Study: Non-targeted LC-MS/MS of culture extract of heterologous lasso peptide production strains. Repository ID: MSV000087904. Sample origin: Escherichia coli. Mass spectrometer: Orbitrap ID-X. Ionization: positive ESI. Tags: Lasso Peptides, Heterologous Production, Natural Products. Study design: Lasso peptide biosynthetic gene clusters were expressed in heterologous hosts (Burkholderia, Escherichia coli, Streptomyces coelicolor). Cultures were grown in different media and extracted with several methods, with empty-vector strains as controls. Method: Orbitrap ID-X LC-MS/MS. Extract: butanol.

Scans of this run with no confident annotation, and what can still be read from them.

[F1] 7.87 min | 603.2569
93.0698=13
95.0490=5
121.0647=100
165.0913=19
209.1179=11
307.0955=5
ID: Tentative composition C28H44O12P+. Likely class: Phenol ethers.
Assigned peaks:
  307.0955 = C19H15O4+
  209.1179 = C12H17O3+
  165.0913 = C10H13O2+
  121.0647 = C8H9O+
  95.0490 = C6H7O+
  93.0698 = C7H9+

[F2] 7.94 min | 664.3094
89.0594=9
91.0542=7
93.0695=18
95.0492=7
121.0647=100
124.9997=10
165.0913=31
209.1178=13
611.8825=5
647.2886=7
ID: Ion C30H51NO13P+, likely [M+NH4]+ of C30H47O13P; structure open.
Chance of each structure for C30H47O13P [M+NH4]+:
  O=P(O)(OCCOCCOCCOCCOCCOc1ccccc1)OCCOCCOCCOCCOc1ccccc1 (in silico), p=0.16
  not listed, p=0.84
Assigned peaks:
  209.1178 = C12H17O3+
  165.0913 = C10H13O2+
  124.9997 = C2H6O4P+
  121.0647 = C8H9O+
  95.0492 = C6H7O+
  93.0695 = C7H9+
  91.0542 = C7H7+
  89.0594 = C4H9O2+

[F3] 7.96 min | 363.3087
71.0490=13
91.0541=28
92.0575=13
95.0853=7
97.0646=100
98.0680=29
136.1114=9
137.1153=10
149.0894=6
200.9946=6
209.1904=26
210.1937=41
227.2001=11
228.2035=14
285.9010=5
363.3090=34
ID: Tentative composition C23H40NO2+. The selected precursor is its M+1 isotope peak.

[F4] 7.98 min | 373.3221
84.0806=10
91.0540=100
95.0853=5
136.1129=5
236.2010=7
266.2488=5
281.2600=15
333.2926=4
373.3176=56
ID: Candidate ion formulas, none certain: C24H41N2O+ (62% of fragment height). The first would be C24H40N2O as [M+H]+. If C24H41N2O+: peaks explained: 236.2010 C15H26NO+, 136.1129 C9H14N+, 95.0853 C7H11+, 91.0540 C7H7+, 84.0806 C5H10N+.

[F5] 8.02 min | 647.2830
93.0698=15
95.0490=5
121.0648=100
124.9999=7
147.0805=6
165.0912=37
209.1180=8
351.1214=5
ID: Tentative composition C30H48O13P+.
Chance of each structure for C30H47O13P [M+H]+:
  O=P(O)(OCCOCCOCCOCCOCCOc1ccccc1)OCCOCCOCCOCCOc1ccccc1 (in silico), p=0.14
  not listed, p=0.86
Assigned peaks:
  351.1214 = C21H19O5+
  209.1180 = C12H17O3+
  165.0912 = C10H13O2+
  147.0805 = C10H11O+
  124.9999 = C2H6O4P+
  121.0648 = C8H9O+
  95.0490 = C6H7O+
  93.0698 = C7H9+

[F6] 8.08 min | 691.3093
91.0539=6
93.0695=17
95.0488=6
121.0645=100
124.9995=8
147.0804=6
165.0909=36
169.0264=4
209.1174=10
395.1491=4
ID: Candidate ion formulas, none certain: C37H48NaO11+ (90% of fragment height). Fragments with one fitting formula: 165.0909 C10H13O2+, 121.0645 C8H9O+, 95.0488 C6H7O+, 93.0695 C7H9+, 91.0539 C7H7+.

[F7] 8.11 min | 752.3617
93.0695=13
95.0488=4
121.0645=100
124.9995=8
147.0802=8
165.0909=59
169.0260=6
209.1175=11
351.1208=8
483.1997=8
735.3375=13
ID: Fragments with one fitting formula: 165.0909 C10H13O2+, 121.0645 C8H9O+, 93.0695 C7H9+.

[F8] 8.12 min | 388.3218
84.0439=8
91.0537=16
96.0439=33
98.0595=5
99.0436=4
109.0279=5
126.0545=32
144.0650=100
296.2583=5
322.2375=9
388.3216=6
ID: The ion is C25H42NO2+. A better scan would help confirm this. Much of the strong signal is not assigned to this ion.

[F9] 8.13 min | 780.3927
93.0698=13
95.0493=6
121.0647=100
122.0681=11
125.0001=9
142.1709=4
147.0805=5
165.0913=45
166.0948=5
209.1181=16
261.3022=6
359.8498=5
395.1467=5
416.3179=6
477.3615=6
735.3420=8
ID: Fragments with one fitting formula: 165.0913 C10H13O2+, 121.0647 C8H9O+, 95.0493 C6H7O+, 93.0698 C7H9+.

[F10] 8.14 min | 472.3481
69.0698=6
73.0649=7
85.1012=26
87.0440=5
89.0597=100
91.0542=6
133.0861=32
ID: Tentatively CCCCCCOCCOCCOCCOCCOCCOCCOCCOCCO (C22H46O9, [M+NH4]+). Likely class: Organooxygen compounds.
Chance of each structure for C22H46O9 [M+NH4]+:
  CCCCCCOCCOCCOCCOCCOCCOCCOCCOCCO, p=0.57
  CCC(C)CCOCCOCCOCCOCCOCCOCCOCCOCCO, p=0.08
  not listed, p=0.35
Assigned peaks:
  133.0861 = C6H13O3+
  91.0542 = C7H7+
  89.0597 = C4H9O2+
  87.0440 = C4H7O2+
  85.1012 = C6H13+
  73.0649 = C4H9O+
  69.0698 = C5H9+

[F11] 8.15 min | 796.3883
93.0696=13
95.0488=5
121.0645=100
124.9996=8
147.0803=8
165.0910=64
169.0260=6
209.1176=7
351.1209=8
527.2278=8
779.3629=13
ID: Fragments with one fitting formula: 165.0910 C10H13O2+, 121.0645 C8H9O+, 95.0488 C6H7O+, 93.0696 C7H9+.

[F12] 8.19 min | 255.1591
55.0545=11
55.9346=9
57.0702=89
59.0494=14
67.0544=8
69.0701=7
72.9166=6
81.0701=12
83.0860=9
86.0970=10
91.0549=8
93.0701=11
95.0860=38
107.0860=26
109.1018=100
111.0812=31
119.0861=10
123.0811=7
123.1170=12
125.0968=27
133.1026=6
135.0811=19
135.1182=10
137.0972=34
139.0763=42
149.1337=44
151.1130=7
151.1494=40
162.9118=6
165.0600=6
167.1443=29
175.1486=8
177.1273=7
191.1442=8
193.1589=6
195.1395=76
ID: Precursor loses C5H8O4 to 123.1170, C6H10O4 to 109.1018. Fragments with one fitting formula: 123.1170 C9H15+, 93.0701 C7H9+, 81.0701 C6H9+, 69.0701 C5H9+, 67.0544 C5H7+, 59.0494 C3H7O+, 57.0702 C4H9+, 55.0545 C4H7+.

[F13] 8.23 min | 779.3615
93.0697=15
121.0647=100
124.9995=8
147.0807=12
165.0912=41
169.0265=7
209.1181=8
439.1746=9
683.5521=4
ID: Fragments with one fitting formula: 165.0912 C10H13O2+, 121.0647 C8H9O+, 93.0697 C7H9+.

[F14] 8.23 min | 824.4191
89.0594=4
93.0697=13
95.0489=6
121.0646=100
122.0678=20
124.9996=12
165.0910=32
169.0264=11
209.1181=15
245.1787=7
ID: Fragments with one fitting formula: 165.0910 C10H13O2+, 121.0646 C8H9O+, 95.0489 C6H7O+, 93.0697 C7H9+.

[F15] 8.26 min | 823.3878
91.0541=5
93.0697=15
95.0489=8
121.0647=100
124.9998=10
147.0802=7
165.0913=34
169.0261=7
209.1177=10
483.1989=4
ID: Fragments with one fitting formula: 165.0913 C10H13O2+, 121.0647 C8H9O+, 95.0489 C6H7O+, 93.0697 C7H9+, 91.0541 C7H7+.
